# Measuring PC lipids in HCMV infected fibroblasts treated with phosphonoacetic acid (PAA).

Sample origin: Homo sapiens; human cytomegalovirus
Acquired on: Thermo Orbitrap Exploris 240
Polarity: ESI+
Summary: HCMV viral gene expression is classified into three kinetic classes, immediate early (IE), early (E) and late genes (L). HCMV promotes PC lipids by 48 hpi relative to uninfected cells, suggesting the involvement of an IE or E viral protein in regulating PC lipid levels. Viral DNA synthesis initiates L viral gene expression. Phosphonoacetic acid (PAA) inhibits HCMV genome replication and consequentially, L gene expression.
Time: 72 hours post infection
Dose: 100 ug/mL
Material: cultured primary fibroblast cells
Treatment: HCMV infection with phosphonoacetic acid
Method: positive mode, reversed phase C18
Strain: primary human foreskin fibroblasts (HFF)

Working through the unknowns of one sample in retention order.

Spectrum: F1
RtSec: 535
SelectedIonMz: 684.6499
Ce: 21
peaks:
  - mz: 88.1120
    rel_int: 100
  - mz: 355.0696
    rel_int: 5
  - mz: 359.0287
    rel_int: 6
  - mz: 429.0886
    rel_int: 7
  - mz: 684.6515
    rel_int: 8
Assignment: Formula candidates: C42H86NO5+ 0.78.

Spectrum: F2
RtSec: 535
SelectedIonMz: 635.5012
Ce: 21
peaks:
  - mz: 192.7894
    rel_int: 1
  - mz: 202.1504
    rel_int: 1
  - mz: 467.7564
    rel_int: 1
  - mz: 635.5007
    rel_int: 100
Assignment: Composition C37H72KO5+; not identified further. Another ion of the same compound would help confirm this.

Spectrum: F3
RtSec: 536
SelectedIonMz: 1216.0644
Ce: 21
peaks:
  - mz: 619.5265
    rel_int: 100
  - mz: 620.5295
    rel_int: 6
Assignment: Composition C74H144NaO10+; not identified further. Another ion of the same compound would help confirm this. Some main peaks are unassigned, so the spectrum may be mixed.

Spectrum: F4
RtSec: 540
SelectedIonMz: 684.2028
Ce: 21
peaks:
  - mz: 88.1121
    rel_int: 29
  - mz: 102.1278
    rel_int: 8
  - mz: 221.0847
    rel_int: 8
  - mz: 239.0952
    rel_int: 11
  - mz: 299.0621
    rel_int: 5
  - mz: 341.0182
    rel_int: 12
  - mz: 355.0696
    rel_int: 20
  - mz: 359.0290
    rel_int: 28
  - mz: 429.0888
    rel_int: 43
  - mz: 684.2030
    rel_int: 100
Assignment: Reads as siloxane background ion. A better scan would help confirm this. The spectrum may be mixed.

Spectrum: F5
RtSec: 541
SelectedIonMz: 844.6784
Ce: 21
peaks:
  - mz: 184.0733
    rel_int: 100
    ann: "C5H15NO4P+"
  - mz: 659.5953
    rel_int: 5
    ann: "C43H79O4+"
  - mz: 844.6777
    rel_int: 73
    ann: "precursor"
Assignment: Ion C48H95NO8P+, likely [M+H]+ of C48H94NO8P; structure open. Class: Glycerophospholipids.

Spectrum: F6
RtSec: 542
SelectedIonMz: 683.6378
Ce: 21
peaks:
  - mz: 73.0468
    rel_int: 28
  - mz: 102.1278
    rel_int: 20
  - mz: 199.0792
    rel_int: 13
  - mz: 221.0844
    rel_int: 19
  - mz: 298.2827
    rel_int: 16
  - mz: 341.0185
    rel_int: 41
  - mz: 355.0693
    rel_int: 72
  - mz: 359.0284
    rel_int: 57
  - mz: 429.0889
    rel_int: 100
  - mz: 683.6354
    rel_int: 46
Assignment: Reads as siloxane background ion.

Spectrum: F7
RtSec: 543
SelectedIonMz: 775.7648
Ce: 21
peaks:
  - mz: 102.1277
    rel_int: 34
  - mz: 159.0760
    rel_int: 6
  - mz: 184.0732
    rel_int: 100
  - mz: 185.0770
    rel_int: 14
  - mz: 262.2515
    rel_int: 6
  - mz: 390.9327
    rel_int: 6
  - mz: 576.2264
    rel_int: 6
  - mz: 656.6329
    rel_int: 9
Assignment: Unassigned.

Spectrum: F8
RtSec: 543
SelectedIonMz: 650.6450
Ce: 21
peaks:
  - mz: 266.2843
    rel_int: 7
    ann: "C18H36N+"
  - mz: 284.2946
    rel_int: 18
    ann: "C18H38NO+"
  - mz: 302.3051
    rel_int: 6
    ann: "C18H40NO2+"
  - mz: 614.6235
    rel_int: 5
    ann: "C42H80NO+ loss of 2 H2O"
  - mz: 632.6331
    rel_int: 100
    ann: "C42H82NO2+ loss of H2O"
  - mz: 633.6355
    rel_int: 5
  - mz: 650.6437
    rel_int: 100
    ann: "precursor"
Assignment: A weak lead: Cer 42:1;O2, C42H83NO3, [M+H]+.

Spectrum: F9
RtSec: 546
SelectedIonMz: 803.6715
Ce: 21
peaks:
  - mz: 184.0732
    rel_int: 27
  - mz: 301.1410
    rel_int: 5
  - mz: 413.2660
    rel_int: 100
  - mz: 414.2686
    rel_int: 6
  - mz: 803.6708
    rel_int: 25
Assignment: Probably PC O-38:1, C46H92NO7P, as [M+H]+. The selected precursor is its M+1 isotope peak. The spectrum may be mixed.

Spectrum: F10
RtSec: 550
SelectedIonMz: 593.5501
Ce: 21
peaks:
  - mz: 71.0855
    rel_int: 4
    ann: "C5H11+"
  - mz: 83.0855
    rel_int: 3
    ann: "C6H11+"
  - mz: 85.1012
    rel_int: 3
    ann: "C6H13+"
  - mz: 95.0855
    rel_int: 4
    ann: "C7H11+"
  - mz: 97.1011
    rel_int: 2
    ann: "C7H13+"
  - mz: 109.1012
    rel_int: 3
    ann: "C8H13+"
  - mz: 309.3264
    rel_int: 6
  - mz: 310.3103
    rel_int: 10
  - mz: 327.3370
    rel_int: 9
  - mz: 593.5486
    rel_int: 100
    ann: "precursor"
Assignment: Ion formula probably C38H73O4+.

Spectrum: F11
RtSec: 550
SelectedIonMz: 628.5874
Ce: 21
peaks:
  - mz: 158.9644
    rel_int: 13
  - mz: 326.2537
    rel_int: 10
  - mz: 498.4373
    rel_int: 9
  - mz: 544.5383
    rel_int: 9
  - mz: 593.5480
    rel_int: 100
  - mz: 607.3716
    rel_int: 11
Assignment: Ion formula probably C38H78NO5+.

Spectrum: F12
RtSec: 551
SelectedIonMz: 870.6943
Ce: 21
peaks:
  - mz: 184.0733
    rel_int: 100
    ann: "C5H15NO4P+"
  - mz: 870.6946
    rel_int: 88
    ann: "precursor"
Assignment: Lipid PC 42:2 (C50H96NO8P, [M+H]+); chains and positions are not fixed. A better scan would help confirm this.

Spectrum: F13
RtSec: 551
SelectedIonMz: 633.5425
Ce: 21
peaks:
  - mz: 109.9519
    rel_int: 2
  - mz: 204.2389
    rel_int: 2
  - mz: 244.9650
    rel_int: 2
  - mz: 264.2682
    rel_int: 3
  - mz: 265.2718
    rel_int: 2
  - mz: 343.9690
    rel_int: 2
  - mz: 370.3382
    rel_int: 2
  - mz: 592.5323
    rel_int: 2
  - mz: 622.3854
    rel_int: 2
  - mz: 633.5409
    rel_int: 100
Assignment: Ion formula probably C38H74NaO5+. Another ion of the same compound would help confirm this.

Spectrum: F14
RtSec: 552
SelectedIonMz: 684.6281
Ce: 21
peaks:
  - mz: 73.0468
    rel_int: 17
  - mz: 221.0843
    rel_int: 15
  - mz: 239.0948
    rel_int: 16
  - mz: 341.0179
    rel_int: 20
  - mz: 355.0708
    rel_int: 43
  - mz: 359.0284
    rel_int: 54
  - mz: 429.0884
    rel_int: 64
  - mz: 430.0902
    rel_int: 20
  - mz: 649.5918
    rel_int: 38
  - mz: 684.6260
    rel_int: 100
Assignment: Reads as siloxane background ion. The spectrum may be mixed.

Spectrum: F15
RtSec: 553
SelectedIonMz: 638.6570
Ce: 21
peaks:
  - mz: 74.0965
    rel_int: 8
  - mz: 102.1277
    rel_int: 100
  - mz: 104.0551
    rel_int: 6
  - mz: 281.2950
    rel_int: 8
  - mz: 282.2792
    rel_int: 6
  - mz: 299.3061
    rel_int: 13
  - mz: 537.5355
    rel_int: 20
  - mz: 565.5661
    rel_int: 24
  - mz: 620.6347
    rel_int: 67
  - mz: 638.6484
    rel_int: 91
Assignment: Unknown.
